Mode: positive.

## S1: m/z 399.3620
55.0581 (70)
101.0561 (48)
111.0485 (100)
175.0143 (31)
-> Best ion formula, uncertain: C28H47O+. May be an in-source fragment. RT = 2259 s

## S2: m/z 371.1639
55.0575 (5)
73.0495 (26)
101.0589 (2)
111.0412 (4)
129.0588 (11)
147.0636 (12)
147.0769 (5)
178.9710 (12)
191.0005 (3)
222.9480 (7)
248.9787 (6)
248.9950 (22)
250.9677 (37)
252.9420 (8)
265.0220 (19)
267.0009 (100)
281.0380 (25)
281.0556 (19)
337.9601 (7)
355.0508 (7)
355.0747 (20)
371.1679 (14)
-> Likely siloxane background ion. (p = 0.95). RT = 2261 s

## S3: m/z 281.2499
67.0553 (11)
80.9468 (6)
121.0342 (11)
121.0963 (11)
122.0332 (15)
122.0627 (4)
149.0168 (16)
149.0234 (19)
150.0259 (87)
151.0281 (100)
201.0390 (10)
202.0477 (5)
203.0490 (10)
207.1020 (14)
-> Fragments with one fitting formula: 67.0553 C5H7+. RT = 2313 s

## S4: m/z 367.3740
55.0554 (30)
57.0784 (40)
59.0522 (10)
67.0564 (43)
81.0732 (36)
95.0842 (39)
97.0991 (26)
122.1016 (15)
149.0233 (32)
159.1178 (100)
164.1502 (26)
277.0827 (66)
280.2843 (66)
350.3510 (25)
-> Fragments with one fitting formula: 159.1178 C12H15+, 55.0554 C4H7+. RT = 2301 s

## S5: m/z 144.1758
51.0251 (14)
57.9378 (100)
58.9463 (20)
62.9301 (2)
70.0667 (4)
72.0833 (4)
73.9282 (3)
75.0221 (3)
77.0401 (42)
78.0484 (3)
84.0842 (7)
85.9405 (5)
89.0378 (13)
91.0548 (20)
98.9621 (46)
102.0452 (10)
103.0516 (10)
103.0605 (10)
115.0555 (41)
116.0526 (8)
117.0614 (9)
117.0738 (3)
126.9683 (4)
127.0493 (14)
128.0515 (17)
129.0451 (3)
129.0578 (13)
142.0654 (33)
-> Unknown. RT = 2315 s

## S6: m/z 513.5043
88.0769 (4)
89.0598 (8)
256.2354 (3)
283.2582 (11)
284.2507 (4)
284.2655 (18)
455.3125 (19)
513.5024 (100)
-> Fragments with one fitting formula: 89.0598 C4H9O2+, 88.0769 C4H10NO+. Commonly read as 89.0598 (polyethylene glycol unit), though other structures fit. RT = 2338 s

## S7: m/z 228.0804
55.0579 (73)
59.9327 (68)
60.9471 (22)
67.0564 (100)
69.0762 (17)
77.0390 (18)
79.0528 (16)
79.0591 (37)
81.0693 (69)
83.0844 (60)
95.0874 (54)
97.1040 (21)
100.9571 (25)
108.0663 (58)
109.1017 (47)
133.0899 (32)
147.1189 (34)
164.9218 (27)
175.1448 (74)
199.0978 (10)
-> Fragments with one fitting formula: 109.1017 C8H13+, 77.0390 C6H5+. RT = 2306 s

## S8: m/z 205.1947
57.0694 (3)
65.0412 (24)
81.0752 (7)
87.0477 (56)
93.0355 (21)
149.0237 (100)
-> Best ion formula, uncertain: C15H25+. This spectrum alone may not be enough to confirm it. Much of the strong signal is not assigned to this ion. RT = 2259 s

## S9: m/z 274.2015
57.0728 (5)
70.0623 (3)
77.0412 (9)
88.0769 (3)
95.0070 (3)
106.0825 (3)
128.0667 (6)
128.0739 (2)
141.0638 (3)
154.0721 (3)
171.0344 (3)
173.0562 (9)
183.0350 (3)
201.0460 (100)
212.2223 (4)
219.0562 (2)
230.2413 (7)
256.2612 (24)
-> Best ion formula, uncertain: C14H28NO4+. This spectrum alone may not be enough to confirm it. RT = 2331 s

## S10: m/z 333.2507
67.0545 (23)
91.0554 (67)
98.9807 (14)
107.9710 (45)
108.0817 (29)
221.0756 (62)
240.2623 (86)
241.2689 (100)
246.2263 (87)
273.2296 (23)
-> Neutral losses: C2H4O2 to 273.2296. Fragments with one fitting formula: 108.0817 C7H10N+, 91.0554 C7H7+, 67.0545 C5H7+. Commonly read as 91.0554 (benzyl or tropylium), though other structures fit. RT = 2284 s

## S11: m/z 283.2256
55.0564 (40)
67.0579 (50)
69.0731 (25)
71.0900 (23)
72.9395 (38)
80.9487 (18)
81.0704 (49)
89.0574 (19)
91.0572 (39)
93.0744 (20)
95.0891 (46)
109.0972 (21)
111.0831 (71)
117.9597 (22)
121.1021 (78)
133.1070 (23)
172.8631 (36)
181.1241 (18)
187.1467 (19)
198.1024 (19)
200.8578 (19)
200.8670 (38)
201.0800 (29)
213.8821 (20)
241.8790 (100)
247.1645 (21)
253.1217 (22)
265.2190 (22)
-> Fragments with one fitting formula: 81.0704 C6H9+. RT = 2314 s

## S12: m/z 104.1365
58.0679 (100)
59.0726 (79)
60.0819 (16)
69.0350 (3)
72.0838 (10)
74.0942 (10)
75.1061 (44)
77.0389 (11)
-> Not annotated. RT = 2304 s

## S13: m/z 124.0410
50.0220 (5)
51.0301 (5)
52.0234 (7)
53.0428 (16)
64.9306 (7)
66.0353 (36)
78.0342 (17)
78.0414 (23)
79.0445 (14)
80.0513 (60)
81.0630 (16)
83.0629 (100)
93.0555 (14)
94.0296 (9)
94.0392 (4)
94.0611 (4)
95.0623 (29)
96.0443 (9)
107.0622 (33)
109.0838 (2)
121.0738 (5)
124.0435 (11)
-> Neutral losses: CO2 to 80.0513. Fragments with one fitting formula: 94.0296 C5H4NO+, 78.0342 C5H4N+. RT = 2292 s

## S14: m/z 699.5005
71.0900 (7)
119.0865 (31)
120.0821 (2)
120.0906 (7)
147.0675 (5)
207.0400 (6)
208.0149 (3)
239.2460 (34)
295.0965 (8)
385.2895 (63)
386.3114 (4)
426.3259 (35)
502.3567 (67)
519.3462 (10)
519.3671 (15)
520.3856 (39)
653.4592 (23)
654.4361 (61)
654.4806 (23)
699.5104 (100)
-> Neutral losses: CH3NO to 654.4806, C2H6O to 653.4592. Fragments with one fitting formula: 119.0865 C9H11+. RT = 2262 s

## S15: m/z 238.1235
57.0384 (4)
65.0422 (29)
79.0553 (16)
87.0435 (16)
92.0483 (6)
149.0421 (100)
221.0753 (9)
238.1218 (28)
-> Fragments with one fitting formula: 79.0553 C6H7+. RT = 2300 s

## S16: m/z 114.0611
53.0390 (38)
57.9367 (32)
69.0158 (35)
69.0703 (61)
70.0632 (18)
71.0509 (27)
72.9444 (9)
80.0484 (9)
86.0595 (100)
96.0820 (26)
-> Not annotated. RT = 2240 s

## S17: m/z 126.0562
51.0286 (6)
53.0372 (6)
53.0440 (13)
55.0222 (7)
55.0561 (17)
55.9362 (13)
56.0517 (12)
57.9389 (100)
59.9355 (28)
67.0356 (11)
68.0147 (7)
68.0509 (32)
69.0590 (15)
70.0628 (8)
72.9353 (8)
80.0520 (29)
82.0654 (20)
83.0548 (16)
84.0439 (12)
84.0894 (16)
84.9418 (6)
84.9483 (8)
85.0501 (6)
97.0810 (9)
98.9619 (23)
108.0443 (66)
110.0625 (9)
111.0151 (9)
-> Neutral losses: CH2O2 to 80.0520. Fragments with one fitting formula: 82.0654 C5H8N+. RT = 2306 s

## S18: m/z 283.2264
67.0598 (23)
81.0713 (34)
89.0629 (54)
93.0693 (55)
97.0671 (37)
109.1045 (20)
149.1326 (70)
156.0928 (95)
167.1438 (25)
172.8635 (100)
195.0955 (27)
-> Fragments with one fitting formula: 149.1326 C11H17+, 81.0713 C6H9+. RT = 2291 s

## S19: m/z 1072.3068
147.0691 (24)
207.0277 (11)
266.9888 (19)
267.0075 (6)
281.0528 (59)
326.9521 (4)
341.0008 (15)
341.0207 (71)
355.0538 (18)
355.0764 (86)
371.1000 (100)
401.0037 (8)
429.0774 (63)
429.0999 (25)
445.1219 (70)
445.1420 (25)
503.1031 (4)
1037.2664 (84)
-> Likely siloxane background ion. A better scan would help confirm this. (p = 0.93). RT = 2275 s

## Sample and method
Source given for the study: vinegar
MS platform: Agilent 5977B,  TripleTOF5600
Run details: material: commercial vinegar
Data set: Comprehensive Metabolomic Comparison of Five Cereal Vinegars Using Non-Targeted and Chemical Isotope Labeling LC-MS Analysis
Tags: GC-MS, LC-MS
